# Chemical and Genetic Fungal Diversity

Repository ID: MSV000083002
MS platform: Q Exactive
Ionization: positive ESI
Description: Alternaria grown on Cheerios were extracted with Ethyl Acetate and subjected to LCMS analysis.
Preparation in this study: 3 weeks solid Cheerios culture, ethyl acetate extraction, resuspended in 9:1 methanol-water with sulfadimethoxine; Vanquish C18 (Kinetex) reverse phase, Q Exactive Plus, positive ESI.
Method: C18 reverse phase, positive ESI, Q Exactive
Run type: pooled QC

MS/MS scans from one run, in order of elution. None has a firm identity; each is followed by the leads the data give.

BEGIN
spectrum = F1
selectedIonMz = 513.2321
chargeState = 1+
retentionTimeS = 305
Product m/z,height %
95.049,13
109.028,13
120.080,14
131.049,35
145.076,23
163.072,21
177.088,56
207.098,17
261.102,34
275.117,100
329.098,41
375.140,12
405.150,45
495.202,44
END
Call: By mass alone: 145.076 C9H9N2+, 120.080 C8H10N+, 109.028 C6H5O2+, 95.049 C6H7O+.

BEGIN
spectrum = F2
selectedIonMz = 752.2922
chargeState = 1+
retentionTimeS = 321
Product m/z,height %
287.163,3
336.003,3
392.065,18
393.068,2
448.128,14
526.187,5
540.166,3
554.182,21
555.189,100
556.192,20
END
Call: Candidate ion formulas, none certain: C30H51NNaO19+, score 0.22.

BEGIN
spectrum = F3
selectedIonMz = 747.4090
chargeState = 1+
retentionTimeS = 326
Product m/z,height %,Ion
163.036,8,C7H8NaO3+
208.002,3,
245.151,27,C14H22NaO2+
246.154,2,
279.126,14,
297.136,5,
356.091,6,
384.185,2,
385.198,100,C21H30NaO5+
386.201,14,
401.164,6,
419.173,12,
442.189,3,
444.107,3,
END
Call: C42H60NaO10+; most likely C21H30O5 as [2M+Na]+. No structure assigned. This ion alone may not settle the call. Estimated probability 0.78.

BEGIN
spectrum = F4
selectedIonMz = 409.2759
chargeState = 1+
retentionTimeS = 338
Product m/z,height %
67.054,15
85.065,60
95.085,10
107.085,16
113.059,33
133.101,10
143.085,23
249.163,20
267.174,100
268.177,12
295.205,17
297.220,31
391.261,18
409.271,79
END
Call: By mass alone: 143.085 C11H11+, 133.101 C10H13+, 113.059 C6H9O2+, 107.085 C8H11+, 95.085 C7H11+, 85.065 C5H9O+, 67.054 C5H7+.

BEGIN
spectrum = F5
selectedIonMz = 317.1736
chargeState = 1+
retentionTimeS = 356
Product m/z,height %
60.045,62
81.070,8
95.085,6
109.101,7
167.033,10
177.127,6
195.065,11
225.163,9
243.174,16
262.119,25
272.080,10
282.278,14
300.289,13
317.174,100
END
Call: Best ion formula, uncertain: C19H25O4+. This spectrum alone may not be enough to confirm it.

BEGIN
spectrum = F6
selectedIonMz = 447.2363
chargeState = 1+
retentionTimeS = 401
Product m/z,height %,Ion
81.070,17,C6H9+
109.065,42,C7H9O+
137.059,81,C8H9O2+
155.070,11,C8H11O3+
173.080,21,C8H13O4+
201.163,75,C15H21+
214.107,20,
229.158,13,C16H21O+
336.003,21,
337.215,13,C23H29O2+ (loss of C2H6O5)
383.220,15,C24H31O4+ (loss of CH2O2 + H2O)
392.065,100,
411.216,31,C25H31O5+ (loss of 2 H2O)
429.226,11,C25H33O6+ (loss of H2O)
END
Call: Best ion formula, uncertain: C25H35O7+. Estimated probability 0.78.

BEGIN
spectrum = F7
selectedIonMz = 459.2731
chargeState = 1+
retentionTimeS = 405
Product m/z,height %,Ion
57.070,2,
101.059,3,
107.049,3,
135.080,30,C9H11O+
161.096,2,
173.096,15,C12H13O+
191.106,100,C12H15O2+ from *C(C)(C)c1ccc(OCC2CO2)cc1
192.110,8,
235.132,4,C14H19O3+
309.205,5,C18H29O4+ from *C(C)(C)c1ccc(OCC(O)COCCOCCCC)cc1
323.163,4,
END
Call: [M+H]+ of C27H38O6, probably CCCCOCCOCC(O)COc1ccc(C(C)(C)c2ccc(OCC3CO3)cc2)cc1. Likely class: Benzene and substituted derivatives. Estimated probability 0.71.
Candidates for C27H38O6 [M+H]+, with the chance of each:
CCCCOCCOCC(O)COc1ccc(C(C)(C)c2ccc(OCC3CO3)cc2)cc1, p=0.71
not listed, p=0.29

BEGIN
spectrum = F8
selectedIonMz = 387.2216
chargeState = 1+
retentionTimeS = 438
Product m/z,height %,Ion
72.081,100,C4H10N+
86.060,19,C4H8NO+
95.085,13,C7H11+
170.117,29,C9H16NO2+
173.132,22,C13H17+
185.128,91,C9H17N2O2+
187.148,16,C14H19+
196.133,15,C11H18NO2+ (loss of C6H13N3O4)
213.123,64,C10H17N2O3+ (loss of C7H14N2O3)
214.107,67,C10H16NO4+ (loss of C7H15N3O2)
312.191,44,C15H26N3O4+ (loss of C2H5NO2)
368.258,27,
369.262,12,
387.219,24,C17H31N4O6+ precursor
END
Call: Best ion formula, uncertain: C17H31N4O6+. This scan alone may not settle the call. Estimated probability 0.72.
Candidates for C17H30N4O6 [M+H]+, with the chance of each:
CC(C)C(NC(=O)C1CC(O)CN1)C(=O)NC(C(=O)NCC(=O)O)C(C)C (in silico), p=0.12
not listed, p=0.88
